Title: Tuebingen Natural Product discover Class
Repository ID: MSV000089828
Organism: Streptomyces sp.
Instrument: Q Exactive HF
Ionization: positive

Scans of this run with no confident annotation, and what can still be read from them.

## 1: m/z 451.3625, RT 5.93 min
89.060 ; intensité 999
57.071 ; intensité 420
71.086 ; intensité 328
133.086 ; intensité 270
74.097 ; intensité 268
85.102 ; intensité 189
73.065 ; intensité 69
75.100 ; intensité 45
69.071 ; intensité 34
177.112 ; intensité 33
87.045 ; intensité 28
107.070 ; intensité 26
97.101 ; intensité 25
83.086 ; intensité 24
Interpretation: Tentatively Hexaethylene glycol monododecyl ether, CCCCCCCCCCCCOCCOCCOCCOCCOCCOCCO or a related isomer (C24H50O7, [M+H]+). Likely class: Organooxygen compounds. (p = 0.55).
Possible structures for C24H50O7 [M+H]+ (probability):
- Hexaethylene glycol monododecyl ether, CCCCCCCCCCCCOCCOCCOCCOCCOCCOCCO 0.55
- not listed 0.45
Annotated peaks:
- 57.071: C4H9+
- 71.086: C5H11+
- 73.065: C4H9O+
- 85.102: C6H13+

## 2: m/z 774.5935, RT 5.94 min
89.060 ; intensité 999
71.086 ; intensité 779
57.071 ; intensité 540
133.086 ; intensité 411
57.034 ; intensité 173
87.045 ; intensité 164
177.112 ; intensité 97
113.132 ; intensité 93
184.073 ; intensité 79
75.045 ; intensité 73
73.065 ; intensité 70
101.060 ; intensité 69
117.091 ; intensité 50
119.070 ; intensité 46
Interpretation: Tentatively CCCCCCCCCCCCCCCOCCOCCOCCOCCOCCOCCOCCOCCOCCOCCOCCOCCO or a related isomer (C39H80O13, [M+NH4]+). Likely class: Organooxygen compounds. (p = 0.54).
Possible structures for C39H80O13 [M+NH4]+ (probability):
- CCCCCCCCCCCCCCCOCCOCCOCCOCCOCCOCCOCCOCCOCCOCCOCCOCCO 0.54
- not listed 0.46
Annotated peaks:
- 57.034: C3H5O+
- 57.071: C4H9+
- 71.086: C5H11+
- 73.065: C4H9O+
- 75.045: C3H7O2+
- 87.045: C4H7O2+
- 89.060: C4H9O2+
- 101.060: C5H9O2+
- 113.132: C8H17+
- 117.091: C6H13O2+
- 119.070: C5H11O3+
- 133.086: C6H13O3+
- 177.112: C8H17O4+

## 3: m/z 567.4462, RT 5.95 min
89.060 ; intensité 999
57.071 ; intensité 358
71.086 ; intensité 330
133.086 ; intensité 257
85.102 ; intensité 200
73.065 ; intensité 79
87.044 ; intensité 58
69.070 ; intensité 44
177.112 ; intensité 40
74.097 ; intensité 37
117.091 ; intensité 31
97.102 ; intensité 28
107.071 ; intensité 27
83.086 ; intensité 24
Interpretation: Tentatively CCCCCCCCCCCCCCOCCOCCOCCOCCOCCOCCOCCOCCO or a related isomer (C30H62O9, [M+H]+). Likely class: Organooxygen compounds. (p = 0.52).
Possible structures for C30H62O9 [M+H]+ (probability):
- CCCCCCCCCCCCCCOCCOCCOCCOCCOCCOCCOCCOCCO 0.52
- not listed 0.48
Annotated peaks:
- 57.071: C4H9+
- 69.070: C5H9+
- 71.086: C5H11+
- 73.065: C4H9O+
- 85.102: C6H13+
- 87.044: C4H7O2+
- 89.060: C4H9O2+
- 133.086: C6H13O3+

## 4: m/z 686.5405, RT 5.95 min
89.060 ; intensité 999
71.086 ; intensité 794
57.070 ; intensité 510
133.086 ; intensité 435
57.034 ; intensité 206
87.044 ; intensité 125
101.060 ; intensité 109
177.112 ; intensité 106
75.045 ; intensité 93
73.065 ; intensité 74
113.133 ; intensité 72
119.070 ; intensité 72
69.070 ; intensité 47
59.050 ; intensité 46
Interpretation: Tentatively CCCCCCCCCCCCCCCOCCOCCOCCOCCOCCOCCOCCOCCOCCOCCO or a related isomer (C35H72O11, [M+NH4]+). Likely class: Organooxygen compounds. (p = 0.52).
Possible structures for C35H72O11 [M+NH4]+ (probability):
- CCCCCCCCCCCCCCCOCCOCCOCCOCCOCCOCCOCCOCCOCCOCCO 0.40
- not listed 0.60
Annotated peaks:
- 57.034: C3H5O+
- 57.070: C4H9+
- 59.050: C3H7O+
- 69.070: C5H9+
- 71.086: C5H11+
- 73.065: C4H9O+
- 75.045: C3H7O2+
- 87.044: C4H7O2+
- 89.060: C4H9O2+
- 101.060: C5H9O2+
- 113.133: C8H17+
- 119.070: C5H11O3+
- 133.086: C6H13O3+
- 177.112: C8H17O4+

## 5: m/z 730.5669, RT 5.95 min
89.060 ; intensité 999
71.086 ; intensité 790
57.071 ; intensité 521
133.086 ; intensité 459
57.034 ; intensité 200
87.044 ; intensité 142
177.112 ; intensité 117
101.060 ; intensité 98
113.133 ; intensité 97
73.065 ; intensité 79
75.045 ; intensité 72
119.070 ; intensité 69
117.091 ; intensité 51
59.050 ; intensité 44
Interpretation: Tentatively CCCCCCCCCCCCCCCOCCOCCOCCOCCOCCOCCOCCOCCOCCOCCOCCO or a related isomer (C37H76O12, [M+NH4]+). Likely class: Organooxygen compounds. (p = 0.50).
Possible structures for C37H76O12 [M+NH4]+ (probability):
- CCCCCCCCCCCCCCCOCCOCCOCCOCCOCCOCCOCCOCCOCCOCCOCCO 0.50
- not listed 0.50
Annotated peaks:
- 57.034: C3H5O+
- 57.071: C4H9+
- 59.050: C3H7O+
- 71.086: C5H11+
- 73.065: C4H9O+
- 75.045: C3H7O2+
- 87.044: C4H7O2+
- 89.060: C4H9O2+
- 101.060: C5H9O2+
- 113.133: C8H17+
- 117.091: C6H13O2+
- 119.070: C5H11O3+
- 133.086: C6H13O3+
- 177.112: C8H17O4+

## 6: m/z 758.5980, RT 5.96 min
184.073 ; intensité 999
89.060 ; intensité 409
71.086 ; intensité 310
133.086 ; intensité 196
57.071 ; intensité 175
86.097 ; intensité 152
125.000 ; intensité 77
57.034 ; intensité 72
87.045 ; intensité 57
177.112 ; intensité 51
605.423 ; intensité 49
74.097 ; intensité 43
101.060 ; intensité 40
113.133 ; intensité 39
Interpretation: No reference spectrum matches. No confident formula. Fragments with one fitting formula: 133.086 C6H13O3+, 89.060 C4H9O2+, 87.045 C4H7O2+, 86.097 C5H12N+, 71.086 C5H11+. Possible markers: 133.086 (polyethylene glycol unit), 89.060 (polyethylene glycol unit).

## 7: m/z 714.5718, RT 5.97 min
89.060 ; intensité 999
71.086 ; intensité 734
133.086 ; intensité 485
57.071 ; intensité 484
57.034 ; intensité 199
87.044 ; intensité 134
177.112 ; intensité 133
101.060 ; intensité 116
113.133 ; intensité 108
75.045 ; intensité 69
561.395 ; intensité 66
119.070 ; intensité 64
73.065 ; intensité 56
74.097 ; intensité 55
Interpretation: Tentatively CCCCCCCCCCCCCCCCCOCCOCCOCCOCCOCCOCCOCCOCCOCCOCCO or a related isomer (C37H76O11, [M+NH4]+). (p = 0.52).
Annotated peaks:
- 57.034: C3H5O+
- 57.071: C4H9+
- 71.086: C5H11+
- 73.065: C4H9O+
- 75.045: C3H7O2+
- 87.044: C4H7O2+
- 101.060: C5H9O2+
- 113.133: C8H17+
- 119.070: C5H11O3+

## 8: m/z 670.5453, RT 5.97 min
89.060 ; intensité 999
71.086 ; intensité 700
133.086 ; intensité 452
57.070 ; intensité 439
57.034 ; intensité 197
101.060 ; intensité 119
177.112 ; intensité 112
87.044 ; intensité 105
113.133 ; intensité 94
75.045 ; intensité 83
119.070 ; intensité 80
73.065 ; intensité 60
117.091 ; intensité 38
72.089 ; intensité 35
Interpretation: Tentatively CCCCCCCCCCCCCCCCCOCCOCCOCCOCCOCCOCCOCCOCCOCCO or a related isomer (C35H72O10, [M+NH4]+). Likely class: Glycerolipids. (p = 0.52).
Annotated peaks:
- 57.034: C3H5O+
- 57.070: C4H9+
- 71.086: C5H11+
- 73.065: C4H9O+
- 75.045: C3H7O2+
- 87.044: C4H7O2+
- 101.060: C5H9O2+
- 113.133: C8H17+
- 119.070: C5H11O3+
